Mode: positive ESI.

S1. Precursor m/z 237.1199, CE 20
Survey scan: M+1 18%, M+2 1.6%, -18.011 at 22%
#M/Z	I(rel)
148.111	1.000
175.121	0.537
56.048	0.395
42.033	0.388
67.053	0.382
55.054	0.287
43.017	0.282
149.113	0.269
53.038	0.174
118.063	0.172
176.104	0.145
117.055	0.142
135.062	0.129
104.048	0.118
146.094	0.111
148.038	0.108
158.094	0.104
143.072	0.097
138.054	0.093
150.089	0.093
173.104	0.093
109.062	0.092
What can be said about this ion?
Composition C12H17N2O3+; not identified further. This scan alone may not settle the call. Confidence 0.96. Retention 5.6 min.
Peak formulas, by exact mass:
- 175.121 = C11H15N2+ loss of CH2O3
- 158.094 = C11H12N+ loss of CH5NO3
- 150.089 = C9H12NO+ loss of C3H5NO2
- 148.111 = C10H14N+ loss of C2H3NO3
- 148.038 = C8H6NO2+ loss of C4H11NO
- 146.094 = C10H12N+ loss of C2H5NO3
- 138.054 = C7H8NO2+ loss of C5H9NO
- 117.055 = C5H9O3+ loss of C7H8N2
- 104.048 = C7H6N+ loss of C5H11NO3
- 67.053 = C5H7+ loss of C7H10N2O3
- 56.048 = C3H6N+ loss of C9H11NO3
- 55.054 = C4H7+ loss of C8H10N2O3
- 53.038 = C4H5+ loss of C8H12N2O3
- 43.017 = C2H3O+ loss of C10H14N2O2
- 42.033 = C2H4N+ loss of C10H13NO3
Candidates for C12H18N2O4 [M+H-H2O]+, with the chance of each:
- pyrraline, NC(CCCCn1c(C=O)ccc1CO)C(=O)O (0.23)
- not listed (0.77)

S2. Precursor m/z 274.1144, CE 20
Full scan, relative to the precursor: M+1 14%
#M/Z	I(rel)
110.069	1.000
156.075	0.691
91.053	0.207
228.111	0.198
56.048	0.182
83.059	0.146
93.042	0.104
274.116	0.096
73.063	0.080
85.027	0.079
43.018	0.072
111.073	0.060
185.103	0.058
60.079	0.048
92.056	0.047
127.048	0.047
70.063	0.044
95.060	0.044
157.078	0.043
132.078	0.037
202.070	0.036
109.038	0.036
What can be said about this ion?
[M+H]+ of C14H15N3O3; a weak lead is O=C(Cc1ccccc1)NC(Cc1cnc[nH]1)C(=O)O or something close to it. Likely class: Carboxylic acids and derivatives. Confidence 0.60. Retention 5.6 min.
Peak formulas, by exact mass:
- 274.116 = C14H16N3O3+ (precursor)
- 228.111 = C13H14N3O+ loss of CH2O2
- 156.075 = C6H10N3O2+ loss of C8H6O
- 127.048 = C5H7N2O2+ loss of C9H9NO
- 110.069 = C5H8N3+ loss of C9H8O3
- 95.060 = C5H7N2+ loss of C9H9NO3
- 91.053 = C7H7+ loss of C7H9N3O3
- 85.027 = C4H5O2+ loss of C10H11N3O
- 83.059 = C4H7N2+ loss of C10H9NO3
- 70.063 = C4H8N+
- 60.079 = C3H10N+
- 56.048 = C3H6N+
- 43.018 = C2H3O+
Candidates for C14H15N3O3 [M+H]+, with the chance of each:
- O=C(Cc1ccccc1)NC(Cc1cnc[nH]1)C(=O)O (0.50)
- not listed (0.50)

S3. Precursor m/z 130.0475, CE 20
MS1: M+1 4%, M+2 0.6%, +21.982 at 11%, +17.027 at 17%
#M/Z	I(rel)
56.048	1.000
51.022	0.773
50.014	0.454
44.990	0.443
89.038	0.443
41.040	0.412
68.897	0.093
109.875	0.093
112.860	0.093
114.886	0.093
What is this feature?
Likely formula C5H7NO3 ([M+H]+, ion C5H8NO3+). This scan alone may not settle the call. Confidence 0.92. Retention 5.6 min.
Peak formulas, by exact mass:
- 56.048 = C3H6N+ loss of C2H2O3
- 51.022 = C4H3+ loss of CH5NO3
- 41.040 = C3H5+ loss of C2H3NO3
Candidates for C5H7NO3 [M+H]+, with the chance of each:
- Pyroglutamic acid, O=C1CCC(C(=O)O)N1 (0.09)
- 4-hydroxy-2,3-dihydro-1H-pyrrole-2-carboxylic acid, O=C(O)C1CC(O)=CN1 (0.04)
- not listed (0.87)

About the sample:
Organism: Homo sapiens
Acquired on: Bruker TIMS tof MS
Sample: material: urine; extract: untreated raw urine; sample source: Urine; chromatography: Reversed phase; Bruker Intensity Solo 1.8 C18-2 (2.1 × 100 mm 1.8 μm 90 Å); factor: Metabolite peak Area
Dataset: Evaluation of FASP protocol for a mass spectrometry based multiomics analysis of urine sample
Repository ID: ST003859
